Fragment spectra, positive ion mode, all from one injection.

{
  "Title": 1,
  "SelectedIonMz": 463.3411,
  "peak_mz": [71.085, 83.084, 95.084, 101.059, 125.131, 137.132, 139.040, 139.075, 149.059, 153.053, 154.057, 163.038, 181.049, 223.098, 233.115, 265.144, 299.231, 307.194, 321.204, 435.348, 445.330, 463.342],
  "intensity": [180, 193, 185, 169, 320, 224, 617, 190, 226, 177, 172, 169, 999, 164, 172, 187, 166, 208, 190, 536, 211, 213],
  "label": ["C5H11+", "", "C7H11+", "C5H9O2+", "C9H17+", "C10H17+", "C7H7O3+", "C8H11O2+", "C9H9O2+", "", "", "C9H7O3+", "C9H9O4+", "", "", "", "", "", "C19H29O4+", "", "C28H45O4+", "precursor"]
}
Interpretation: Best ion formula, uncertain: C28H47O5+. Estimated probability 0.84. Eluted at 1373 s.

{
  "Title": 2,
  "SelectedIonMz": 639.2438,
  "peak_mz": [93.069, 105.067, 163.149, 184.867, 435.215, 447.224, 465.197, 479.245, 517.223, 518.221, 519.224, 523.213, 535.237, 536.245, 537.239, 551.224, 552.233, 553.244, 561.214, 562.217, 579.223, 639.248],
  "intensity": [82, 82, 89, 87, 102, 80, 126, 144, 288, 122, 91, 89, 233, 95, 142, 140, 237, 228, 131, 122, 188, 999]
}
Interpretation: Precursor loses C2H4O2 to 579.223, C3H2O3 to 553.244. Fragments with one fitting formula: 93.069 C7H9+. Eluted at 1320 s.

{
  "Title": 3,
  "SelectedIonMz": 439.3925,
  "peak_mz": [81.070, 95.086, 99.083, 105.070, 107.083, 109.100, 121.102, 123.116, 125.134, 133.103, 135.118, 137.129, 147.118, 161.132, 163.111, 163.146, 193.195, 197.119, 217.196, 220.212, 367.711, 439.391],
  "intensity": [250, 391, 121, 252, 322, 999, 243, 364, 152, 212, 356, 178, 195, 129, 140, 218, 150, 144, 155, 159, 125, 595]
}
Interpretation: Composition C31H51O+; not identified further. Eluted at 1374 s.

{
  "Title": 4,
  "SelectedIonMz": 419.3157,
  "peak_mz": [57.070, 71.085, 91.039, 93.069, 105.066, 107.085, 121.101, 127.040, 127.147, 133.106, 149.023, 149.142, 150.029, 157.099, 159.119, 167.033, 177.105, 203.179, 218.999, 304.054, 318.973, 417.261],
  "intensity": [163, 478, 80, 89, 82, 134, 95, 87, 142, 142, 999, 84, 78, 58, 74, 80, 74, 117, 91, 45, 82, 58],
  "label": ["C4H9+", "C5H11+", "C3H7O3+", "C7H9+", "", "C8H11+", "C9H13+", "C6H7O3+", "C9H19+", "", "C8H5O3+", "", "", "", "", "C8H7O4+", "", "C15H23+", "", "", "", ""]
}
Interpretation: Composition C26H43O4+; not identified further. Class: Benzene and substituted derivatives. A better scan would help confirm this. Estimated probability 0.93. Eluted at 1344 s.
Structure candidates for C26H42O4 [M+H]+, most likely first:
- Maxacalcitol, C=C1C(=CC=C2CCCC3(C)C2CCC3C(C)OCCC(C)(C)O)CC(O)CC1O (0.17)
- Diisononyl phthalate, CC(C)CCCCCCOC(=O)c1ccccc1C(=O)OCCCCCCC(C)C (0.04)
- CCCC(C)(C)CCCOC(=O)c1ccccc1C(=O)OCCCC(C)CC(C)C (0.03)
- none of these (0.76)

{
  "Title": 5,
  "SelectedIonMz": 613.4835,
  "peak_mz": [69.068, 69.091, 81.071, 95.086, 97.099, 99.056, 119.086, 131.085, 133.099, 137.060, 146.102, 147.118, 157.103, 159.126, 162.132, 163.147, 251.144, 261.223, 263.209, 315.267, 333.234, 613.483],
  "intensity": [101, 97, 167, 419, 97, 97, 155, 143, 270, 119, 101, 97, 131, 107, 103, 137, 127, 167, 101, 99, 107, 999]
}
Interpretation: Composition C39H65O5+; not identified further. A better scan would help confirm this. Eluted at 1369 s.

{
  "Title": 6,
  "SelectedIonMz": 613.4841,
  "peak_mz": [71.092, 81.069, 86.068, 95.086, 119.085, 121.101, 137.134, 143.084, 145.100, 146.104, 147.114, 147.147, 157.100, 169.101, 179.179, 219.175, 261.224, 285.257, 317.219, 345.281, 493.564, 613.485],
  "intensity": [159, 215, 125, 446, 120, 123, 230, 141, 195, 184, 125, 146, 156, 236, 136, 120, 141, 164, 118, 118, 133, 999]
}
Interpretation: Fragments with one fitting formula: 169.101 C13H13+, 121.101 C9H13+, 119.085 C9H11+, 95.086 C7H11+. Eluted at 1368 s.

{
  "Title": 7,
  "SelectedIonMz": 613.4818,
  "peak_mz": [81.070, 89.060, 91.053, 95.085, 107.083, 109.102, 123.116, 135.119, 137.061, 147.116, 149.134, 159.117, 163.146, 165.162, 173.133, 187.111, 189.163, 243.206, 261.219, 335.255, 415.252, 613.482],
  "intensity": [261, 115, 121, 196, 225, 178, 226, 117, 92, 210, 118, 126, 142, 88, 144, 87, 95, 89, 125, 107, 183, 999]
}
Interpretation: Best ion formula, uncertain: C39H65O5+. Eluted at 1374 s.

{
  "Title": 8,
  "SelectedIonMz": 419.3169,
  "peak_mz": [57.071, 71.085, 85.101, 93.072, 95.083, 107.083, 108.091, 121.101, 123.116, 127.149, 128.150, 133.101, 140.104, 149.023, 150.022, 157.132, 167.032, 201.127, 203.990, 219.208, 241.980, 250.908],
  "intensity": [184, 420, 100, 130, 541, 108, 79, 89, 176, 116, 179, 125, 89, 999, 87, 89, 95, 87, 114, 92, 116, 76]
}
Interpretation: Fragments with one fitting formula: 133.101 C10H13+, 123.116 C9H15+, 121.101 C9H13+, 85.101 C6H13+, 71.085 C5H11+. Eluted at 1352 s.

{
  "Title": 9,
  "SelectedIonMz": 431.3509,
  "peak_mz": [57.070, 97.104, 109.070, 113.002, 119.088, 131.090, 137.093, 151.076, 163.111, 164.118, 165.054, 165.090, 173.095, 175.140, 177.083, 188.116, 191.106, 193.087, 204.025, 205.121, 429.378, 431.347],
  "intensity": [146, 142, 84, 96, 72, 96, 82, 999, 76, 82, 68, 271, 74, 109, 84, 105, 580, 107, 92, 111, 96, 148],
  "label": ["C4H9+", "", "", "", "", "", "", "C9H11O2+", "C11H15O+", "", "C9H9O3+", "C10H13O2+", "C12H13O+", "", "", "", "C12H15O2+", "", "", "C13H17O2+", "", "precursor"]
}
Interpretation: Best ion formula, uncertain: C28H47O3+. Estimated probability 0.89. Eluted at 1321 s.

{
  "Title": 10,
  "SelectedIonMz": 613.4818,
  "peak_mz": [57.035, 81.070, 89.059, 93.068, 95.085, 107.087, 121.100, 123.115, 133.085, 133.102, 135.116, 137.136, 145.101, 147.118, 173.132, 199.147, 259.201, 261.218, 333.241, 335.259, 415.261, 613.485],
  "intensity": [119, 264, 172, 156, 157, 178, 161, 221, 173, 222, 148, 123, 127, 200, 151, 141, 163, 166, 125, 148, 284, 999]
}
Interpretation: Fragments with one fitting formula: 173.132 C13H17+, 145.101 C11H13+, 135.116 C10H15+, 133.085 C6H13O3+, 95.085 C7H11+, 89.059 C4H9O2+, 81.070 C6H9+. Possible markers: 133.085 (polyethylene glycol unit), 89.059 (polyethylene glycol unit). Eluted at 1375 s.

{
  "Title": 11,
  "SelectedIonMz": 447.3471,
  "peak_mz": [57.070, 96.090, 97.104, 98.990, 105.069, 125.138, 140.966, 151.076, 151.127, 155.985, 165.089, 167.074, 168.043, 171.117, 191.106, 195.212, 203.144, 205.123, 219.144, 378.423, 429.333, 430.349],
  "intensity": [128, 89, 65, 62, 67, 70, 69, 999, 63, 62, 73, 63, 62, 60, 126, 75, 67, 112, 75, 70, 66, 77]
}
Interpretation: Composition C28H47O4+; not identified further. A better scan would help confirm this. Eluted at 1319 s.

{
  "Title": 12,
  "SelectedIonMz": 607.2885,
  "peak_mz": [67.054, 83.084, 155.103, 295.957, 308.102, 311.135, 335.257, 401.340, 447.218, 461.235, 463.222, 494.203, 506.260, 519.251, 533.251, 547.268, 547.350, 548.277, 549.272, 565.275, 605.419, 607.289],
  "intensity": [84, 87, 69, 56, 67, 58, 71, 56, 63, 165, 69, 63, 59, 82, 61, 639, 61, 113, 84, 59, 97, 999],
  "label": ["C5H7+", "", "", "", "C17H14N3O3+", "C13H19N4O5+", "", "", "", "C32H31NO2+•", "C27H31N2O5+", "", "", "", "", "C34H35N4O3+", "", "", "", "", "", "precursor"]
}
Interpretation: Best ion formula, uncertain: C36H39N4O5+. Class: Tetrapyrroles and derivatives. Estimated probability 0.63. Eluted at 1335 s.

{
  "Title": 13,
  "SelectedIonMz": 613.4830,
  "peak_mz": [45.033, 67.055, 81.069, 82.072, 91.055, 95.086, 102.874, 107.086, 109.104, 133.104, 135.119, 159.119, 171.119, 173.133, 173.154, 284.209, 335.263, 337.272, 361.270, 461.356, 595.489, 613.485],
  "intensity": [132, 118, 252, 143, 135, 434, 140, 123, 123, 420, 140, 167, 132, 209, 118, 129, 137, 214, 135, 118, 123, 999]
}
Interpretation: Fragments with one fitting formula: 81.069 C6H9+, 45.033 C2H5O+. Eluted at 1368 s.

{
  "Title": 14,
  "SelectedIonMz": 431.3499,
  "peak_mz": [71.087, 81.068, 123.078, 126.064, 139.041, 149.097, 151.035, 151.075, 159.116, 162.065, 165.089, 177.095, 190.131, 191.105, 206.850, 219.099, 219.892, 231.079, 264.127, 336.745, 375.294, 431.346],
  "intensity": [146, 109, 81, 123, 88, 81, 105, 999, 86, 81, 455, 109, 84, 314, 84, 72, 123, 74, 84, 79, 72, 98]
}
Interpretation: Best ion formula, uncertain: C28H47O3+. Much of the strong signal is not assigned to this ion. Eluted at 1322 s.

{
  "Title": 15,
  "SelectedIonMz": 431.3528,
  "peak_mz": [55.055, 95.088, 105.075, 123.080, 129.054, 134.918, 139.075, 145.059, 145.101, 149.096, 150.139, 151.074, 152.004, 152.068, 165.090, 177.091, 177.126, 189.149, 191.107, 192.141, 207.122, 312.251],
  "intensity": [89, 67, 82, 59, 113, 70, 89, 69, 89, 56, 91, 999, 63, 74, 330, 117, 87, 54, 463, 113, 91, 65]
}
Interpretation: Fragments with one fitting formula: 149.096 C10H13O+, 145.101 C11H13+, 139.075 C8H11O2+, 129.054 C6H9O3+, 55.055 C4H7+. Eluted at 1320 s.

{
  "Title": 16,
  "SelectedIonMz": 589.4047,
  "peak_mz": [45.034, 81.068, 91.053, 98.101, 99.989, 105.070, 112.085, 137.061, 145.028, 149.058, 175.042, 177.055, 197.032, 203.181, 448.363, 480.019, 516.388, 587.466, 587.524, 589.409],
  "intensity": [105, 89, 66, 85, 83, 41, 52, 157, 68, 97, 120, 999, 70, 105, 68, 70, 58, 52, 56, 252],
  "label": ["C2H5O+", "", "", "", "", "C8H9+", "", "", "C9H5O2+", "", "", "C10H9O3+", "", "", "", "", "", "", "", "precursor"]
}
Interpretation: Best ion formula, uncertain: C35H57O7+. A better scan would help confirm this. Estimated probability 0.73. Eluted at 1337 s.
Structure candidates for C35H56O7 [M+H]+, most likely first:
- COc1cc(C=CC(=O)OCC2COC(=O)CCCCCCCCCCCCCCCCCCCCCO2)ccc1O (0.25)
- none of these (0.75)

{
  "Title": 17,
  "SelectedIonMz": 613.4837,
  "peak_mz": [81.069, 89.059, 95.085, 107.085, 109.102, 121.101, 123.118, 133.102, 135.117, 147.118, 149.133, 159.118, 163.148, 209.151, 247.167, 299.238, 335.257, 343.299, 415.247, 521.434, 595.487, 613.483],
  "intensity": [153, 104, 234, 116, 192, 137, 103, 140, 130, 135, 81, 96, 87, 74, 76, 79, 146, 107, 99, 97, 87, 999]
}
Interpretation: Fragments with one fitting formula: 163.148 C12H19+, 149.133 C11H17+, 135.117 C10H15+, 121.101 C9H13+, 107.085 C8H11+, 95.085 C7H11+, 89.059 C4H9O2+, 81.069 C6H9+. Possible markers: 89.059 (polyethylene glycol unit). Eluted at 1375 s.

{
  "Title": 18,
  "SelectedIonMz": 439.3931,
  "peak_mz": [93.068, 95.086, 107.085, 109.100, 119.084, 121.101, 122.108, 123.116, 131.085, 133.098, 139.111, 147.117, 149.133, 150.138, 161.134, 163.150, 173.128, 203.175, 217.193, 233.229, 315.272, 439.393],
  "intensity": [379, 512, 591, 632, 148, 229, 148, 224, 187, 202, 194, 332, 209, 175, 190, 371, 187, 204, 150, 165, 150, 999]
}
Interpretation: Composition C31H51O+; not identified further. A better scan would help confirm this. Eluted at 1373 s.

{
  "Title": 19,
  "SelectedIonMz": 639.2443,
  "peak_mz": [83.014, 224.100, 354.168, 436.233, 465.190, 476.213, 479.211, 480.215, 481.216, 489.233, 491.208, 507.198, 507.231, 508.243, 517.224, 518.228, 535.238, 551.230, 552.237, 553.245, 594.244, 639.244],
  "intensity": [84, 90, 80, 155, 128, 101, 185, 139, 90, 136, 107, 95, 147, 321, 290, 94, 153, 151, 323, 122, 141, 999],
  "label": ["C4H3O2+", "", "", "", "", "", "", "", "C33H27N3O+•", "", "", "C27H29N3O7+•", "", "", "", "", "", "", "C34H34NO6+", "", "C34H34N4O6+•", "precursor"]
}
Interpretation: Best ion formula, uncertain: C35H35N4O8+. A better scan would help confirm this. Estimated probability 0.76. Eluted at 1321 s.

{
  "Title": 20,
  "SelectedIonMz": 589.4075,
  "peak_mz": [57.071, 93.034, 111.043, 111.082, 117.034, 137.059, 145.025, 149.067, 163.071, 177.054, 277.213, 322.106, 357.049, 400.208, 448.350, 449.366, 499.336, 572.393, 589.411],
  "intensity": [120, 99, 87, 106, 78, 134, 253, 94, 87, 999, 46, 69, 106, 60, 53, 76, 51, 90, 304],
  "label": ["", "C6H5O+", "C6H7O2+", "", "C8H5O+", "C8H9O2+", "", "", "", "C10H9O3+", "", "", "", "", "", "", "", "", "precursor"]
}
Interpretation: Best ion formula, uncertain: C35H57O7+. Estimated probability 0.73. Eluted at 1337 s.

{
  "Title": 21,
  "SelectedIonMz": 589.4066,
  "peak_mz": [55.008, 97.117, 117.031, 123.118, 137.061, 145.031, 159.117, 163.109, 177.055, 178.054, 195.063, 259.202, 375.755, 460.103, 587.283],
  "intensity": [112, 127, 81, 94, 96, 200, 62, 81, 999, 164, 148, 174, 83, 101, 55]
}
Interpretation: Best ion formula, uncertain: C35H57O7+. A better scan would help confirm this. Eluted at 1330 s.

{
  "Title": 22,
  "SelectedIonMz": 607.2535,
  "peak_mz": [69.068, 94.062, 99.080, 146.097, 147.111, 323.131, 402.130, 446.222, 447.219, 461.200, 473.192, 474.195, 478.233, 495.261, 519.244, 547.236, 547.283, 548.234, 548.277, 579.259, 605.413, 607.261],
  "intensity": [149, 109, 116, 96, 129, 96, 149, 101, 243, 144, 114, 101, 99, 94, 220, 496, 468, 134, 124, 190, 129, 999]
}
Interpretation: Precursor loses CO to 579.259. Fragments with one fitting formula: 146.097 C10H12N+, 99.080 C6H11O+. Eluted at 1374 s.

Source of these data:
Source: Nepenthes x ventrata
Instrument: Bruker Daltonics maXis series
Study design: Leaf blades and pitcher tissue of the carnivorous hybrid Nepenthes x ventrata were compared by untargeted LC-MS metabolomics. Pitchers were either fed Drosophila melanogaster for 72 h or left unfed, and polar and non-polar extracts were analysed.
Run details: time: 72 h; treatment: fed Drosophila melanogaster; material: leaf blade; extract: polar (methanol buffer); method: concentrated injection, positive mode
Study: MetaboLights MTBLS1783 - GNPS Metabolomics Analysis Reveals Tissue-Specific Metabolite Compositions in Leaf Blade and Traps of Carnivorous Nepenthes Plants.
Keywords: GNPS Metabolomics MetaboLights
Repository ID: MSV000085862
